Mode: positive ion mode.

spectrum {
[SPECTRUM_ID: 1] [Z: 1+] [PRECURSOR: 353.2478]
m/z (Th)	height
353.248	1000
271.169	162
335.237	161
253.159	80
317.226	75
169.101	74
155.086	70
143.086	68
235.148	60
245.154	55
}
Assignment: Best ion formula, uncertain: C24H33O2+. This spectrum alone may not be enough to confirm it. Retention 214 s.
Peaks:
  143.086 = C11H11+
  155.086 = C12H11+
  169.101 = C13H13+
  235.148 = C18H19+
  245.154 = C16H21O2+
  253.159 = C18H21O+
  271.169 = C18H23O2+
  317.226 = C24H29+
  335.237 = C24H31O+
  353.248 = C24H33O2+ (precursor)

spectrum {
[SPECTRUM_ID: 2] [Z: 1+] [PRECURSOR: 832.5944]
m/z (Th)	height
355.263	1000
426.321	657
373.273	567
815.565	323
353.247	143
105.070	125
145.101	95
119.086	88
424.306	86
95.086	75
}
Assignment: Best ion formula, uncertain: C48H82NO10+. Class: Steroids and steroid derivatives. Retention 214 s.
Peaks:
  95.086 = C7H11+
  105.070 = C8H9+
  119.086 = C9H11+
  145.101 = C11H13+
  353.247 = C24H33O2+
  355.263 = C24H35O2+
  373.273 = C24H37O3+
  424.306 = C24H42NO5+
  426.321 = C24H44NO5+
  815.565 = C48H79O10+

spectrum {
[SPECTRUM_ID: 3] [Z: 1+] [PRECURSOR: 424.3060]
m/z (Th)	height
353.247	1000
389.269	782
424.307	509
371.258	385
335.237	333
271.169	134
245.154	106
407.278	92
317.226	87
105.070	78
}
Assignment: Tentatively 3-alpha-7-beta-12-keto, CC(CCC(=O)O)C1CCC2C3C(O)CC4CC(O)CCC4(C)C3CC(=O)C12C (C24H38O5, [M+NH4]+). Class: Steroids and steroid derivatives. Retention 233 s.
Peaks:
  105.070 = C8H9+
  335.237 = C24H31O+
  353.247 = C24H33O2+
  371.258 = C24H35O3+
  389.269 = C24H37O4+
  407.278 = C24H39O5+
  424.307 = C24H42NO5+ (precursor)
Ranked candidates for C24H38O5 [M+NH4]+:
  0.52 3-alpha-7-beta-12-keto, CC(CCC(=O)O)C1CCC2C3C(O)CC4CC(O)CCC4(C)C3CC(=O)C12C
  0.04 CC(CCC(=O)O)C1CCC2C3CC(O)C4CC(O)CCC4(C)C3CC(=O)C12C
  0.44 other

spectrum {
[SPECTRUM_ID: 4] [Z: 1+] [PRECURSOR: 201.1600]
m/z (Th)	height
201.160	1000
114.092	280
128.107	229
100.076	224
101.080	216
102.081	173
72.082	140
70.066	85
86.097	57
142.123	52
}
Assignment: C10H21N2O2+; most likely C10H20N2O2 as [M+H]+. No structure assigned. Retention 249 s.
Peaks:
  70.066 = C4H8N+
  72.082 = C4H10N+
  86.097 = C5H12N+
  100.076 = C5H10NO+
  114.092 = C6H12NO+
  128.107 = C7H14NO+
  142.123 = C8H16NO+
  201.160 = C10H21N2O2+ (precursor)

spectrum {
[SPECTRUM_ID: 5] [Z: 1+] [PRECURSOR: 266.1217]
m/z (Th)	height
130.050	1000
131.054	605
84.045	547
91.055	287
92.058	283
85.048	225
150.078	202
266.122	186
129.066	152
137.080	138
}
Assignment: [M+H]+ of C13H16N2O4, probably Phenylacetylglutamine, NC(=O)CCC(NC(=O)Cc1ccccc1)C(=O)O. Class: Carboxylic acids and derivatives. The selected precursor is its M+1 isotope peak. Retention 264 s.

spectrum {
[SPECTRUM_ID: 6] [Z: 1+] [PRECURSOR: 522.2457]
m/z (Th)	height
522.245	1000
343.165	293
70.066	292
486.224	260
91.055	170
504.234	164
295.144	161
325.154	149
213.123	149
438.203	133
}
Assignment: C25H36N3O9+; most likely C25H35N3O9 as [M+H]+. No structure assigned. Class: Carboxylic acids and derivatives. Retention 269 s.
Peaks:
  70.066 = C4H8N+
  91.055 = C7H7+
  213.123 = C10H17N2O3+
  295.144 = C18H19N2O2+
  325.154 = C19H21N2O3+
  343.165 = C19H23N2O4+
  438.203 = C24H28N3O5+
  486.224 = C25H32N3O7+
  504.234 = C25H34N3O8+
  522.245 = C25H36N3O9+ (precursor)
Ranked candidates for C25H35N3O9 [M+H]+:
  0.14 O=C(CNC(Cc1ccccc1)C(=O)N1CCCC1C(=O)N1CCCC1C(=O)O)C(O)C(O)C(O)CO (in silico)
  0.04 O=C(O)C1CCCN1C(=O)C1CCCN1C(=O)C(Cc1ccccc1)NCC1(O)OC(CO)C(O)C1O (in silico)
  0.82 other

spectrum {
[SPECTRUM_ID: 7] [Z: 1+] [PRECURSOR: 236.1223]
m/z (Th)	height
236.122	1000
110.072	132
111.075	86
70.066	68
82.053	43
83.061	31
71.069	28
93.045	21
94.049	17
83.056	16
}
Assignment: [M+H]+ of C11H14N4O2, probably Cyclo(his-pro), O=C1C(Cc2cnc[nH]2)N=C(O)C2CCCN12. Class: Carboxylic acids and derivatives. The selected precursor is its M+1 isotope peak. Retention 274 s.

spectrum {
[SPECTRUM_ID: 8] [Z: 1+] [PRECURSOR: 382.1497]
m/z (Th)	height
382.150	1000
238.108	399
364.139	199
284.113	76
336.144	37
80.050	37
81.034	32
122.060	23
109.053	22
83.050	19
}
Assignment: C18H24NO8+; most likely C18H23NO8 as [M+H]+. No structure assigned. Retention 279 s.
Peaks:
  80.050 = C5H6N+
  81.034 = C5H5O+
  83.050 = C5H7O+
  122.060 = C7H8NO+
  238.108 = C12H16NO4+
  284.113 = C13H18NO6+
  336.144 = C17H22NO6+
  364.139 = C18H22NO7+
  382.150 = C18H24NO8+ (precursor)

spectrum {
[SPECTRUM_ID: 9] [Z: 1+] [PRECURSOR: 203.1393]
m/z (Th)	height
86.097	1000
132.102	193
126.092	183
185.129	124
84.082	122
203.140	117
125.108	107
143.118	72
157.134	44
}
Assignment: Tentatively Ala-Leu, CC(C)CC(NC(=O)C(C)N)C(=O)O or a related isomer (C9H18N2O3, [M+H]+). Class: Carboxylic acids and derivatives. Retention 286 s.
Peaks:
  84.082 = C5H10N+
  86.097 = C5H12N+
  125.108 = C7H13N2+
  126.092 = C7H12NO+
  132.102 = C6H14NO2+
  143.118 = C7H15N2O+
  157.134 = C8H17N2O+
  185.129 = C9H17N2O2+
  203.140 = C9H19N2O3+ (precursor)
Ranked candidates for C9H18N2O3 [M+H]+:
  0.50 Ala-Leu, CC(C)CC(NC(=O)C(C)N)C(=O)O
  0.10 Ala-Ile, CCC(C)C(NC(=O)C(C)N)C(=O)O
  0.40 other

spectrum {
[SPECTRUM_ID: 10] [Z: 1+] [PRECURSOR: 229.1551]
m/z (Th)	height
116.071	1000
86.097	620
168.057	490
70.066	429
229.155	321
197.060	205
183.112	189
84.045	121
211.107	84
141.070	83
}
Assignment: C11H21N2O3+; most likely C11H20N2O3 as [M+H]+. No structure assigned. Class: Carboxylic acids and derivatives. The spectrum may be mixed. Retention 295 s.
Peaks:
  70.066 = C4H8N+
  84.045 = C4H6NO+
  86.097 = C5H12N+
  116.071 = C5H10NO2+
  183.112 = C9H15N2O2+
  229.155 = C11H21N2O3+ (precursor)
Ranked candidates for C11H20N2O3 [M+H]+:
  0.23 Leucylproline, CC(C)CC(N)C(=O)N1CCCC1C(=O)O
  0.05 H-Ile-Pro-OH, CCC(C)C(N)C(=O)N1CCCC1C(=O)O
  0.72 other

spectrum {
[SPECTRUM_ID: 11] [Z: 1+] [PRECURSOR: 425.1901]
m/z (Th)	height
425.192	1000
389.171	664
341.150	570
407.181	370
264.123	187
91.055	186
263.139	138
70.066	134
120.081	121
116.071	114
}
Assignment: C20H29N2O8+; most likely C20H28N2O8 as [M+H]+. No structure assigned. Class: Carboxylic acids and derivatives. Retention 296 s.
Peaks:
  70.066 = C4H8N+
  91.055 = C7H7+
  116.071 = C5H10NO2+
  120.081 = C8H10N+
  263.139 = C14H19N2O3+
  264.123 = C14H18NO4+
  341.150 = C19H21N2O4+
  389.171 = C20H25N2O6+
  407.181 = C20H27N2O7+
  425.192 = C20H29N2O8+ (precursor)
Ranked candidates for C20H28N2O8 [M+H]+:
  0.15 O=C(CNC(Cc1ccccc1)C(=O)N1CCCC1C(=O)O)C(O)C(O)C(O)CO (in silico)
  0.06 O=C(O)C1CCCN1C(=O)C(Cc1ccccc1)NCC1(O)OC(CO)C(O)C1O (in silico)
  0.79 other

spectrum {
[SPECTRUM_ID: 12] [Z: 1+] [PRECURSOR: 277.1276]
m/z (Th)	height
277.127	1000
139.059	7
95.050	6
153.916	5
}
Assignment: C11H18N4NaO3+; most likely C11H18N4O3 as [M+Na]+. No structure assigned. Another ion of the same compound would help confirm this. Retention 322 s.
Peaks:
  95.050 = C6H7O+
  277.127 = C11H18N4NaO3+ (precursor)

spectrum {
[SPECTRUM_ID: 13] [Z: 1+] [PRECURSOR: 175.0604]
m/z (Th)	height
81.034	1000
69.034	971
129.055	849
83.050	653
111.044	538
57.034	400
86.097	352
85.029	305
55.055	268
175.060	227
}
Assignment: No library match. No confident formula. Precursor loses CH2O2 to 129.055, CH2O2 + H2O to 111.044. Small ions: 85.029 C4H5O2+, 83.050 C5H7O+, 81.034 C5H5O+, 69.034 C4H5O+, 57.034 C3H5O+, 55.055 C4H7+. Retention 323 s.

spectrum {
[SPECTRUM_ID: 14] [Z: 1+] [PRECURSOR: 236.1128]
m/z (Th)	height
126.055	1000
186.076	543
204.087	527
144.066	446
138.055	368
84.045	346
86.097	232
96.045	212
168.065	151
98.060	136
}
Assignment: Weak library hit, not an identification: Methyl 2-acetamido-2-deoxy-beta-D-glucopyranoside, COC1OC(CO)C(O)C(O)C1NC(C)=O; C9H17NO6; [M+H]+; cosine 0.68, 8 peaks. Formula candidates: C9H18NO6+ (94% of fragment height). Top candidate: [M+H]+ of C9H17NO6. Under C9H18NO6+: fragments: 204.087 C8H14NO5+, 186.076 C8H12NO4+, 168.065 C8H10NO3+, 144.066 C6H10NO3+, 138.055 C7H8NO2+, 126.055 C6H8NO2+, 98.060 C5H8NO+, 96.045 C5H6NO+, 86.097 C5H12N+, 84.045 C4H6NO+. Precursor loses CH4O to 204.087. Retention 342 s.

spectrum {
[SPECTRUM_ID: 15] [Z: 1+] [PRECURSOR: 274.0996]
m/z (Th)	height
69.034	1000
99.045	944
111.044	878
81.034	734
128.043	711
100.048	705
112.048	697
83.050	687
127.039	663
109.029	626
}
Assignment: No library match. No confident formula. Precursor loses C6H10O4 to 128.043, C6H10O5 to 112.048. Small ions: 83.050 C5H7O+, 81.034 C5H5O+, 69.034 C4H5O+. Retention 345 s.

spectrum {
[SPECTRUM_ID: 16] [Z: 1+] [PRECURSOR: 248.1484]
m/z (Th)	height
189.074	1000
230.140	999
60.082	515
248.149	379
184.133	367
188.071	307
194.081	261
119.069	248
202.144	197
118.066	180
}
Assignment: C11H22NO5+; most likely C11H21NO5 as [M+H]+. No structure assigned. Class: Carboxylic acids and derivatives. This scan alone may not settle the call. Retention 345 s.
Peaks:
  60.082 = C3H10N+
  118.066 = C8H8N+
  184.133 = C10H18NO2+
  202.144 = C10H20NO3+
  230.140 = C11H20NO4+
  248.149 = C11H22NO5+ (precursor)

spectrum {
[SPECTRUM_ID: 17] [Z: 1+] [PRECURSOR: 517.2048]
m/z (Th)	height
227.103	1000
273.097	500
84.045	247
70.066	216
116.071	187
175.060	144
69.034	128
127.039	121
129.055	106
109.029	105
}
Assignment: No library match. Formula candidates: C22H33N2O12+ (100% of fragment height). Small ions: 116.071 C5H10NO2+, 84.045 C4H6NO+, 70.066 C4H8N+, 69.034 C4H5O+. Commonly read as 84.045 (glutamate or glutamine fragment), 70.066 (proline immonium), though other structures fit. Retention 346 s.

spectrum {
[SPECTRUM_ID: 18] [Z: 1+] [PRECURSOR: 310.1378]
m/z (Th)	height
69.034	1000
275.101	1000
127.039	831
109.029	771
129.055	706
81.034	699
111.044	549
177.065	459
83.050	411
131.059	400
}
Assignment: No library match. No confident formula. Precursor loses H2O + NH3 to 275.101. Small ions: 83.050 C5H7O+, 81.034 C5H5O+, 69.034 C4H5O+. Retention 353 s.

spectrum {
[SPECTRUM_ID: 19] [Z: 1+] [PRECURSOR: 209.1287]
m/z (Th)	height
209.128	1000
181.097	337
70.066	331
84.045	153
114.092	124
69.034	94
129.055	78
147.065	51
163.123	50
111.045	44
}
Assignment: The ion is C11H17N2O2+. This scan alone may not settle the call. Retention 358 s.
Peaks:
  69.034 = C4H5O+
  70.066 = C4H8N+
  84.045 = C4H6NO+
  111.045 = C6H7O2+
  114.092 = C6H12NO+
  163.123 = C10H15N2+
  181.097 = C9H13N2O2+
  209.128 = C11H17N2O2+ (precursor)
Ranked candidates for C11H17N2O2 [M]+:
  0.10 CC(=O)NCCCC[n+]1cccc(O)c1 (in silico)
  0.90 other

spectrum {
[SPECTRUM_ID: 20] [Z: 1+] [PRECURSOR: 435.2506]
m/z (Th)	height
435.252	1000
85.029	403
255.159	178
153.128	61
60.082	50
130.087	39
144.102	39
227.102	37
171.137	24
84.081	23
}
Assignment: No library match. Formula candidates: C23H35N2O6+ (100% of fragment height). Small ions: 85.029 C4H5O2+, 84.081 C5H10N+, 60.082 C3H10N+. Commonly read as 85.029 (the acylcarnitine marker), though other structures fit. The spectrum may be mixed. Retention 363 s.

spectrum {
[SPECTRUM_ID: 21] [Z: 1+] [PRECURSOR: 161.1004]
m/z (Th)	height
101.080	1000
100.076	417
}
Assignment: The ion is C7H14NO3+. The selected precursor is its M+1 isotope peak. Retention 364 s.

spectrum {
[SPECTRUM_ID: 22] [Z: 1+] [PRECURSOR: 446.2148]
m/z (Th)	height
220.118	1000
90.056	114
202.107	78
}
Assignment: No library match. Formula candidates: C19H32N3O9+ (93% of fragment height). Small ions: 90.056 C3H8NO2+. The spectrum may be mixed. Retention 379 s.

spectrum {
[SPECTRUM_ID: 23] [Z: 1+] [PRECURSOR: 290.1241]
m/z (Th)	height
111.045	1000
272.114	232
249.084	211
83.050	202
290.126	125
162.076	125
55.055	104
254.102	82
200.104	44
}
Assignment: Likely O=CC(NCc1ccc(CO)o1)C(O)C(O)C(O)CO or a close isomer (C12H19NO7, [M+H]+). Retention 392 s.
Peaks:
  55.055 = C4H7+
  83.050 = C5H7O+
  111.045 = C6H7O2+
  162.076 = C6H12NO4+
  254.102 = C12H16NO5+
  272.114 = C12H18NO6+
  290.126 = C12H20NO7+ (precursor)
Ranked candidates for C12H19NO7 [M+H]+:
  0.50 O=CC(NCc1ccc(CO)o1)C(O)C(O)C(O)CO
  0.50 other

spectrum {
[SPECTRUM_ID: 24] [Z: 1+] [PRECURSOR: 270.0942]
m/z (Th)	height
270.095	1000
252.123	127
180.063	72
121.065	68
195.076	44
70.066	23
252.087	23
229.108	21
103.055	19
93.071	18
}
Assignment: Best ion formula, uncertain: C10H17NNaO6+. Another ion of the same compound would help confirm this. Retention 399 s.
Peaks:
  70.066 = C4H8N+
  93.071 = C7H9+
  103.055 = C8H7+
  121.065 = C8H9O+
  180.063 = C7H11NNaO3+
  270.095 = C10H17NNaO6+ (precursor)

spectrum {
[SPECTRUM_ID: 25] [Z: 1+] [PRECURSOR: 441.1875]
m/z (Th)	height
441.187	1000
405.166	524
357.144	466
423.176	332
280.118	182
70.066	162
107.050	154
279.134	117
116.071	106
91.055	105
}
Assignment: C20H29N2O9+; most likely C20H28N2O9 as [M+H]+. No structure assigned. Retention 407 s.
Peaks:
  70.066 = C4H8N+
  91.055 = C7H7+
  107.050 = C7H7O+
  116.071 = C5H10NO2+
  279.134 = C14H19N2O4+
  280.118 = C14H18NO5+
  357.144 = C19H21N2O5+
  405.166 = C20H25N2O7+
  423.176 = C20H27N2O8+
  441.187 = C20H29N2O9+ (precursor)
Ranked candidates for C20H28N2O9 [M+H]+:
  0.09 O=C(CNC(Cc1ccc(O)cc1)C(=O)N1CCCC1C(=O)O)C(O)C(O)C(O)CO (in silico)
  0.05 O=C(O)C1CCCN1C(=O)C(Cc1ccc(O)cc1)NCC1(O)OC(CO)C(O)C1O (in silico)
  0.86 other

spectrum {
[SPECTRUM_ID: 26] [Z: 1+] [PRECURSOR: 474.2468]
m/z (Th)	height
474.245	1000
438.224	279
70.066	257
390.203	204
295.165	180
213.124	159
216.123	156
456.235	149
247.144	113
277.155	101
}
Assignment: C21H36N3O9+; most likely C21H35N3O9 as [M+H]+. No structure assigned. Retention 409 s.
Peaks:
  70.066 = C4H8N+
  213.124 = C10H17N2O3+
  216.123 = C10H18NO4+
  247.144 = C14H19N2O2+
  277.155 = C15H21N2O3+
  295.165 = C15H23N2O4+
  390.203 = C20H28N3O5+
  438.224 = C21H32N3O7+
  456.235 = C21H34N3O8+
  474.245 = C21H36N3O9+ (precursor)
Ranked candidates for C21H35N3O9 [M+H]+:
  0.21 CC(C)C(NCC(=O)C(O)C(O)C(O)CO)C(=O)N1CCCC1C(=O)N1CCCC1C(=O)O (in silico)
  0.79 other

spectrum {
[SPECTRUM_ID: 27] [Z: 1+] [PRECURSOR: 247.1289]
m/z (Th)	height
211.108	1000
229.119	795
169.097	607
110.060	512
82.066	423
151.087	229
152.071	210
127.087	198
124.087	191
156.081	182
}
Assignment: Tentatively 2,4-diacetamido-2,4,6-trideoxy-altrose, CC(=O)NC1C(C)OC(O)C(NC(C)=O)C1O or a related isomer (C10H18N2O5, [M+H]+). Retention 411 s.
Peaks:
  82.066 = C5H8N+
  110.060 = C6H8NO+
  127.087 = C6H11N2O+
  151.087 = C8H11N2O+
  152.071 = C8H10NO2+
  169.097 = C8H13N2O2+
  211.108 = C10H15N2O3+
  229.119 = C10H17N2O4+
Ranked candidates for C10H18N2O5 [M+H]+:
  0.26 2,4-diacetamido-2,4,6-trideoxy-altrose, CC(=O)NC1C(C)OC(O)C(NC(C)=O)C1O
  0.15 CC(=O)NC1C(O)OC(C)C(O)C1NC(C)=O
  0.08 CC(=O)NC(C(O)O)C1OC(C)C1NC(C)=O
  0.03 CC(=O)NC1(NC(C)=O)C(O)CC(O)OC1C
  0.48 other

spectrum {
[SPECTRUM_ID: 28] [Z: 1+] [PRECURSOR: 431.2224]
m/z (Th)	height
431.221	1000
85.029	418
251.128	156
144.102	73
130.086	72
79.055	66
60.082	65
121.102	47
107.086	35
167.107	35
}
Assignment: Best ion formula, uncertain: C20H35N2O6S+. Retention 412 s.
Peaks:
  60.082 = C3H10N+
  79.055 = C6H7+
  85.029 = C4H5O2+
  107.086 = C8H11+
  121.102 = C9H13+
  130.086 = C6H12NO2+
  144.102 = C7H14NO2+
  167.107 = C10H15O2+
  251.128 = C14H19O4+
  431.221 = C20H35N2O6S+ (precursor)

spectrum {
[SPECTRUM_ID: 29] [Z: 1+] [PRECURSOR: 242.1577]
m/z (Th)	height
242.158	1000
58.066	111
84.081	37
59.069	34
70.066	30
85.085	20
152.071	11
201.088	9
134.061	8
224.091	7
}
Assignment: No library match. No confident formula. Small ions: 84.081 C5H10N+, 70.066 C4H8N+, 58.066 C3H8N+. Commonly read as 84.081 (lysine or pipecolate immonium), 70.066 (proline immonium), though other structures fit. Retention 417 s.

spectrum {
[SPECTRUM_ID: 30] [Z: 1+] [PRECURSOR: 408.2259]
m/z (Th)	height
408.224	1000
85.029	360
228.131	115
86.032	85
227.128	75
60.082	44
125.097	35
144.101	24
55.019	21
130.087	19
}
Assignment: C18H35N2O6S+; most likely C18H34N2O6S as [M+H]+. No structure assigned. The selected precursor is its M+1 isotope peak. Retention 422 s.

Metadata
Organism: Homo sapiens
Acquired on: Thermo Q Exactive HF hybrid Orbitrap
Clinical group: peanut allergic
Material: feces
Time: infancy
This injection: allergic infant: Allergic infant; chromatography: HILIC; SeQuant ZIC-pHILIC (150 x 2.1 mm,5um)
Data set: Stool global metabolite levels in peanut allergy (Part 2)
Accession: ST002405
